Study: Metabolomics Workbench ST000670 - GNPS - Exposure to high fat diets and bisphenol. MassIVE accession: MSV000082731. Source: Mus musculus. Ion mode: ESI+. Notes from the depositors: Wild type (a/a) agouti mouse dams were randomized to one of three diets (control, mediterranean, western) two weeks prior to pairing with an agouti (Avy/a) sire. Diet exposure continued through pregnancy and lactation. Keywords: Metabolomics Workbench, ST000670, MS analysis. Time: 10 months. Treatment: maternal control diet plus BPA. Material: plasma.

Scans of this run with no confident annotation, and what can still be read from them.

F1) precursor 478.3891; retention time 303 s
strong (>30%): 478.3897 [C29H52NO4+ (precursor)] 354.3703 [C23H48NO+] 88.1121 [C5H14N+]
medium (5-30%): 463.3792 445.3672 427.3502 403.3535 [C27H47O2+]
weak (<5%): 399.3648 337.3483 284.2932 [C18H38NO+] 177.0917 [C11H13O2+] 151.0887 88.0753
Interpretation: Best ion formula, uncertain: C29H52NO4+.

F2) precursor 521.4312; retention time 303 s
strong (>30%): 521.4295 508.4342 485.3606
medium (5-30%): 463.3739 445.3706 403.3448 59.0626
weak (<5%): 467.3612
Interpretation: Best ion formula, uncertain: C31H57N2O4+. This ion alone may not settle the call. Much of the strong signal is not assigned to this ion.

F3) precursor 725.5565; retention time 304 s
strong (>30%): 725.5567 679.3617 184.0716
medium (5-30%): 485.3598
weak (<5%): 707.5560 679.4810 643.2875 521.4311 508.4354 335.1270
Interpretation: Best ion formula, uncertain: C41H78N2O6P+.

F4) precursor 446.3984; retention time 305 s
strong (>30%): 428.3872 [C29H50NO+]
medium (5-30%): 427.3574 418.3762 417.3755 [C28H49O2+] 308.3032 307.2978 [C21H39O+] 290.2917 289.2885 [C21H37+] 165.0892 [C10H13O2+] 139.0743 [C8H11O2+]
weak (<5%): 413.2852 193.0847 165.0559 164.1503 164.1051 163.1476 149.1321 140.0781
Interpretation: Best ion formula, uncertain: C29H52NO2+. This scan alone may not settle the call.

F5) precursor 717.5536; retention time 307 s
strong (>30%): 717.5519 [C39H78N2O7P+ (precursor)] 608.4629 [C32H67NO7P+] 184.0718 [C5H15NO4P+]
medium (5-30%): 590.4507 [C32H65NO6P+]
Interpretation: Likely formula C39H77N2O7P ([M+H]+, ion C39H78N2O7P+). This scan alone may not settle the call.

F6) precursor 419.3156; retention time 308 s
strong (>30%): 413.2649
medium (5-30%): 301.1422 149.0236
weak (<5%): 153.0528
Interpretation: Composition C26H43O4+; not identified further. Much of the strong signal is not assigned to this ion.

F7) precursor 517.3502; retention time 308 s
strong (>30%): 517.3473 [C29H50NaO6+ (precursor)]
medium (5-30%): 449.3354 449.3063 431.3126 425.3424 413.2649
weak (<5%): 459.4257 449.3831 443.3820 425.3049 425.2466 419.3456 [C25H48NaO3+] 293.1710 [C15H26NaO4+] 275.1616 207.0644 163.0328 125.1054
Interpretation: Likely formula C29H50O6 ([M+Na]+, ion C29H50NaO6+). This ion alone may not settle the call.

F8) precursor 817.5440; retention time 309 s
strong (>30%): 817.5532 [C48H73N4O7+ (precursor)] 776.5170 [C46H70N3O7+] 688.3904 [C40H54N3O7+]
medium (5-30%): 758.5698 744.4586 [C44H62N3O7+] 698.5255 [C45H68N3O3+] 632.3303 [C36H46N3O7+] 576.2693 [C32H38N3O7+] 219.1734 [C15H23O+] 184.0723 [C7H10N3O3+]
weak (<5%): 800.5126 [C48H70N3O7+] 757.5279 697.5296 639.4590 526.2880 515.4607 470.2253 163.1098
Interpretation: Best ion formula, uncertain: C48H73N4O7+. This scan alone may not settle the call.

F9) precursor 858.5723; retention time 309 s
strong (>30%): 858.5765 [C50H76N5O7+ (precursor)] 817.5579 688.3915 [C40H54N3O7+]
medium (5-30%): 800.5600 776.5270 758.5774 744.4545 [C44H62N3O7+] 673.5244 632.3326 [C36H46N3O7+] 576.2696 [C32H38N3O7+] 219.1730 [C15H23O+] 184.0734 59.0624
weak (<5%): 817.6304 759.5730 757.5300 [C46H69N4O5+] 470.2215 163.1120 [C11H15O+]
Interpretation: Best ion formula, uncertain: C50H76N5O7+. This ion alone may not settle the call.

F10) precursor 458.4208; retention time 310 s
strong (>30%): 458.4187 [C27H56NO4+ (precursor)]
medium (5-30%): 436.3395 391.2836 325.3082 [C21H41O2+] 174.1475 [C9H20NO2+] 149.0226
weak (<5%): 441.3996 440.4145 419.3180 350.3364 279.1565 167.0322 156.1371 [C9H18NO+]
Interpretation: Likely formula C27H55NO4 ([M+H]+, ion C27H56NO4+).

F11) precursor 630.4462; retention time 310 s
strong (>30%): 630.4459 [C32H66NNaO7P+ (precursor)] 571.3727 [C29H57NaO7P+]
medium (5-30%): 458.4189 [C27H56NO4+]
weak (<5%): 425.3979 [C27H53O3+] 325.3085 [C21H41O2+] 174.1481 146.9803 104.1062 [C5H14NO+]
Interpretation: Likely formula C32H66NO7P ([M+Na]+, ion C32H66NNaO7P+). Likely class: Glycerophospholipids.

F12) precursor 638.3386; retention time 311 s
strong (>30%): 630.4452 621.3088 [C33H51O7P2+]
medium (5-30%): 638.3381 [C33H54NO7P2+ (precursor)] 571.3731 565.2474 [C29H43O7P2+] 509.1832 [C25H35O7P2+]
weak (<5%): 453.1213 [C21H27O7P2+] 335.1768 279.1137 271.2040 223.0496
Interpretation: Best ion formula, uncertain: C33H54NO7P2+.
Possible structures for C33H50O7P2 [M+NH4]+ (probability): CC(C)(C)c1ccc(OP2OCC3(CO2)COP(=O)(Oc2ccc(C(C)(C)C)cc2C(C)(C)C)OC3)c(C(C)(C)C)c1, p=39%; not listed, p=61%

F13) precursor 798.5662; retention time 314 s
strong (>30%): 798.5642 [C44H81NO9P+ (precursor)]
medium (5-30%): 782.5676 780.5538 [C44H79NO8P+] 391.2822 [C24H39O4+] 184.0720 [C5H15NO4P+]
weak (<5%): 795.9895 739.4792 739.4350 705.5538 [C43H78O5P+] 697.5222 615.4940 615.4385 [C34H64O7P+] 496.3383 [C24H51NO7P+] 279.1575 167.0331 149.0226 [C8H5O3+]
Interpretation: Likely formula C44H80NO9P ([M+H]+, ion C44H81NO9P+).

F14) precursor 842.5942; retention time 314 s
strong (>30%): 842.5904 [C46H85NO10P+ (precursor)] 798.5620 [C44H81NO9P+]
medium (5-30%): 824.5799 [C46H83NO9P+] 780.5546 184.0722 [C5H15NO4P+]
weak (<5%): 782.5667 739.4296 622.4031 615.4369 391.2820 [C24H39O4+]
Interpretation: Best ion formula, uncertain: C46H85NO10P+. This scan alone may not settle the call.

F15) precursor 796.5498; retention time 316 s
strong (>30%): 796.5438 [C44H79NO9P+ (precursor)] 723.5379 664.4657 [C38H67NO6P+] 540.4712
medium (5-30%): 184.0714 [C5H15NO4P+]
Interpretation: Best ion formula, uncertain: C44H79NO9P+. This scan alone may not settle the call.

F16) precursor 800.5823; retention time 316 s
strong (>30%): 796.5458 723.5380 184.0719 [C5H15NO4P+]
medium (5-30%): 782.5597 664.4642 540.4742 [C36H62NO2+]
weak (<5%): 798.0045 741.4454 617.4514 [C34H66O7P+]
Interpretation: Tentatively the lipid PC 36:3;O (C44H82NO9P, [M+H]+). This scan alone may not settle the call.

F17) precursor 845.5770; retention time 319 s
strong (>30%): 845.5798 [C48H82N2O8P+ (precursor)]
medium (5-30%): 817.5462 [C46H78N2O8P+] 782.5105 [C46H73NO7P+] 632.3355 [C34H51NO8P+] 564.3421 [C31H51NO6P+] 346.1754 [C16H29NO5P+] 219.1733 [C15H23O+]
weak (<5%): 842.8530 787.5955 785.5608 744.4568 [C42H67NO8P+] 688.3926 [C38H59NO8P+] 508.2776 260.1638 [C16H22NO2+] 217.1580 [C15H21O+] 203.1434 184.0729 [C5H15NO4P+] 179.1051
Interpretation: Tentatively the lipid PC 40:9 (C48H78NO8P, [M+NH4]+). This scan alone may not settle the call.

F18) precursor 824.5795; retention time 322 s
strong (>30%): 824.5764 [C46H83NO9P+ (precursor)]
medium (5-30%): 806.5667 [C46H81NO8P+] 772.5475 [C42H79NO9P+] 184.0721 [C5H15NO4P+]
weak (<5%): 765.4952 765.4449 641.5034 641.4521 [C36H66O7P+] 485.3607
Interpretation: Likely formula C46H82NO9P ([M+H]+, ion C46H83NO9P+).

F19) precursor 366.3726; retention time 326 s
strong (>30%): 366.3721 [C24H48NO+ (precursor)] 340.3567 [C22H46NO+]
medium (5-30%): 349.3443 [C24H45O+] 331.3353 [C24H43+]
weak (<5%): 254.2475 240.2303 226.2180 [C14H28NO+] 163.1465 [C12H19+] 149.1312 [C11H17+] 135.1164 [C10H15+] 128.1068 [C7H14NO+] 121.1007 [C9H13+] 109.1001 97.1014 [C7H13+] 83.0857 [C6H11+] 71.0858 69.0711 [C5H9+] 57.0711 [C4H9+]
Interpretation: Tentatively the lipid FA 24:1 amide (C24H47NO, [M+H]+).

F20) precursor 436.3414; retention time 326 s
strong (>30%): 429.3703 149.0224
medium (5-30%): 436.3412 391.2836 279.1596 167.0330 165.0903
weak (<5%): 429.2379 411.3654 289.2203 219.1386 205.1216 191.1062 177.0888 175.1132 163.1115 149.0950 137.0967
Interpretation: Best ion formula, uncertain: C26H46NO4+.

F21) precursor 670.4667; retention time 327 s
strong (>30%): 670.4669 [C40H64NO7+ (precursor)] 653.4399 [C40H61O7+]
medium (5-30%): 119.0849 [C9H11+]
weak (<5%): 519.3671 447.3431 429.3713 385.2937
Interpretation: Likely formula C40H60O7 ([M+NH4]+, ion C40H64NO7+).
Possible structures for C40H60O7 [M+NH4]+ (probability): CCCCCCCCCCCCCCCCCC(=O)OCC(O)C1OC(c2ccc(C)cc2)OC2COC(c3ccc(C)cc3)OC21, p=30%; CCCCCCCCCCCCCCCCCC(=O)OCC(O)C1OC(c2ccc(C)c(C)c2)OC2COC(c3ccccc3)OC21 (in silico), p=3%; CCCCCCCCCCCCCCCC(=O)OCC(O)C1OC(c2ccc(CC)cc2)OC2COC(c3ccc(CC)cc3)OC21 (in silico), p=3%; not listed, p=64%

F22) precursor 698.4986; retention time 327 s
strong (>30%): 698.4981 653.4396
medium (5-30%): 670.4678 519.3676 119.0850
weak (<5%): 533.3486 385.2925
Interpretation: Losses from the precursor: C2H4 to 670.4678, C2H7N to 653.4396. Ranked ion formulas (unconfirmed): C42H68NO7+ 0.20.

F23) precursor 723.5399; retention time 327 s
strong (>30%): 723.5411 [C39H77N2NaO6P+ (precursor)]
medium (5-30%): 711.5358 711.4959 701.5573 664.4661 [C36H68NNaO6P+] 652.4634 [C35H68NNaO6P+] 540.4725
weak (<5%): 721.2230 528.4758 184.0721 146.9808
Interpretation: Likely the lipid SM 34:2;O2 (C39H77N2O6P, [M+Na]+). This scan alone may not settle the call.

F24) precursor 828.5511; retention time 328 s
strong (>30%): 828.5541 [C48H79NO8P+ (precursor)] 778.5368 [C44H77NO8P+] 184.0728 [C5H15NO4P+]
weak (<5%): 810.5894
Interpretation: Best ion formula, uncertain: C48H79NO8P+.

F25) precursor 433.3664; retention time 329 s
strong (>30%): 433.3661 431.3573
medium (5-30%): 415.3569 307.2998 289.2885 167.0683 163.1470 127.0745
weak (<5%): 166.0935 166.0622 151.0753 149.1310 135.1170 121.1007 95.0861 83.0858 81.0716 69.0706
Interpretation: Losses from the precursor: H2O to 415.3569. By mass alone: 135.1170 C10H15+.
